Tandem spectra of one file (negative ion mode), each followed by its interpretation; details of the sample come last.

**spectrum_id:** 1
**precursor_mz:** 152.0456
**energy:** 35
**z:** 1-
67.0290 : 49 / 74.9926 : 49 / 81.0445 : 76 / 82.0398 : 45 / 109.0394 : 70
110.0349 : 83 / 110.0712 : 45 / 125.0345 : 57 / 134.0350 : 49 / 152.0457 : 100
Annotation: Precursor loses H2O to 134.0350, HCN to 125.0345, C2H2O to 110.0349, HNCO to 109.0394. Eluted at 1196 s.

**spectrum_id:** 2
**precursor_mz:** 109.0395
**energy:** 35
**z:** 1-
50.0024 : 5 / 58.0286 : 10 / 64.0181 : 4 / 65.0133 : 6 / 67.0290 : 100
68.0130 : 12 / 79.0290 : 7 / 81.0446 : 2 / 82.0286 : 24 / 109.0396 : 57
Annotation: Precursor loses HCN to 82.0286, C2H2O to 67.0290. Eluted at 1205 s.

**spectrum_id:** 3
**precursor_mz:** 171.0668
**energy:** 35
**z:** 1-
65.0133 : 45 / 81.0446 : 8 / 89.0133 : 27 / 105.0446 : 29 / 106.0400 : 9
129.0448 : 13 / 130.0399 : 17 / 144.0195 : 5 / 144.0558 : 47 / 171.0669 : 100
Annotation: Precursor loses HCN to 144.0558. Best ion formula, uncertain: C9H7N4-. This spectrum alone may not be enough to confirm it. Eluted at 1208 s.

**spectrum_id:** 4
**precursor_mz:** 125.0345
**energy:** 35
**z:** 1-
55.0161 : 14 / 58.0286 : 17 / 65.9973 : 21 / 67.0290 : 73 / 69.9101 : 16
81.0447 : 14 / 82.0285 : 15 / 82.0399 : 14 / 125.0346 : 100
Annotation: Precursor loses HNCO to 82.0285, CO2 to 81.0447. Eluted at 1200 s.

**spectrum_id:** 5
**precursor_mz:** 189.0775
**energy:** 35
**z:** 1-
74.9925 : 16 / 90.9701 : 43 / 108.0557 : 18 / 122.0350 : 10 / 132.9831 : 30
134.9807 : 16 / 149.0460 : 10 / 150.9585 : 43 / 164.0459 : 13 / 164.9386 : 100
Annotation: Fragments with one fitting formula: 149.0460 C5H9O5-. The spectrum may be mixed. Eluted at 1204 s.

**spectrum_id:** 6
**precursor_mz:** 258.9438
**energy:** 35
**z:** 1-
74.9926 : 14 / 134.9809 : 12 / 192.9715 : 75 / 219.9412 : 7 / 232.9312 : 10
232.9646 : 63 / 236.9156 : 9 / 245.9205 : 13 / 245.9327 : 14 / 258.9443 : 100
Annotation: Likely inorganic or metal-containing ion. (p = 0.80). Eluted at 1201 s.

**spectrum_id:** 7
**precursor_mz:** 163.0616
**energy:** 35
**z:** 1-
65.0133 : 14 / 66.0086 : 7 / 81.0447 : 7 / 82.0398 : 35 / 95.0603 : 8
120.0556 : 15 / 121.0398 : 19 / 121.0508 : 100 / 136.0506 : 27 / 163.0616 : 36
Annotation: Precursor loses HCN to 136.0506, C2H2O to 121.0508, HNCO to 120.0556. Fragments with one fitting formula: 121.0508 C4H9O4-. Eluted at 1207 s.

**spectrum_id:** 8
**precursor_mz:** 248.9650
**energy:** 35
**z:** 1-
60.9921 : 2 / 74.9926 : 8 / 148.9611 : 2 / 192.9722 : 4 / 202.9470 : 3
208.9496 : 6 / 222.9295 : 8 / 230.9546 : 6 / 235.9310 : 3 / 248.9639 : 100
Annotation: Likely inorganic or metal-containing ion. (p = 0.80). Eluted at 1192 s.

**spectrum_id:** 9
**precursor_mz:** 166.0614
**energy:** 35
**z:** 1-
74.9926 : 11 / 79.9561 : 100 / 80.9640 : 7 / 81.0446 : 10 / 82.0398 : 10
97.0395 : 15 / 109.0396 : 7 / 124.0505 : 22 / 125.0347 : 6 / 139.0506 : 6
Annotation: Precursor loses C2H2O to 124.0505. Eluted at 1209 s.

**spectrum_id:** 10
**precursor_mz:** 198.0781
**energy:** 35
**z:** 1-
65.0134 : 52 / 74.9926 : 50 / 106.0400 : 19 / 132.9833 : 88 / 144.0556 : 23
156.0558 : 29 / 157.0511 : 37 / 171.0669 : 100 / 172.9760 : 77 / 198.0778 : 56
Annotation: Precursor loses HCN to 171.0669. Fragments with one fitting formula: 171.0669 C8H11O4-, 157.0511 C7H9O4-. Eluted at 1191 s.

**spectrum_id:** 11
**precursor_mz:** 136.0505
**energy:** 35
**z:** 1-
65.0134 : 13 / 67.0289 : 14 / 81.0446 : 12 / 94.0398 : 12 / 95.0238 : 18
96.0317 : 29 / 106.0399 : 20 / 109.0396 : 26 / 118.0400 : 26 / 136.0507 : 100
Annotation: Precursor loses H2O to 118.0400, HCN to 109.0396, CH2O to 106.0399, C2H2O to 94.0398. Eluted at 1208 s.

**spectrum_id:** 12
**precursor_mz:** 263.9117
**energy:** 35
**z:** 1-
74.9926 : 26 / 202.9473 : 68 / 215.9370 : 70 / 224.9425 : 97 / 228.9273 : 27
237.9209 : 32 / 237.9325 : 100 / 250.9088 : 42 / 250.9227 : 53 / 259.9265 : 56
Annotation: Likely inorganic or metal-containing ion. (p = 0.80). Eluted at 1202 s.

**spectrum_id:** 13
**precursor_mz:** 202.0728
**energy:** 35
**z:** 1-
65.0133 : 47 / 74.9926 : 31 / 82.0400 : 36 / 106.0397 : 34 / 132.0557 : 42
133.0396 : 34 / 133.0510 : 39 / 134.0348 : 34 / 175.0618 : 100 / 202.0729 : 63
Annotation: Precursor loses HCN to 175.0618. Ion formula C9H8N5O-; adduct and structure open. This scan alone may not settle the call. Eluted at 1201 s.

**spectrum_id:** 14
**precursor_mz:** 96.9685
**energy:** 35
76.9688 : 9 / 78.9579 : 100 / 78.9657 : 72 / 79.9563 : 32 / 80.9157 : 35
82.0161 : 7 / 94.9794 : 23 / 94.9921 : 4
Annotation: Likely inorganic or metal-containing ion. (p = 0.80) The spectrum may be mixed. Eluted at 1198 s.

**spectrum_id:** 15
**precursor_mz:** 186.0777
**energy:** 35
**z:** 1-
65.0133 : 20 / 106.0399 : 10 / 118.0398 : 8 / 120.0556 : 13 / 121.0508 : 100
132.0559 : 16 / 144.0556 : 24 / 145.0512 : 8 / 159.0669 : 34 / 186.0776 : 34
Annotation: Precursor loses HCN to 159.0669. Best ion formula, uncertain: C9H8N5-. This spectrum alone may not be enough to confirm it. Eluted at 1207 s.

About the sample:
MS platform: Q Exactive
Run details: method: HILIC negative mode DDA; run type: blank
Project: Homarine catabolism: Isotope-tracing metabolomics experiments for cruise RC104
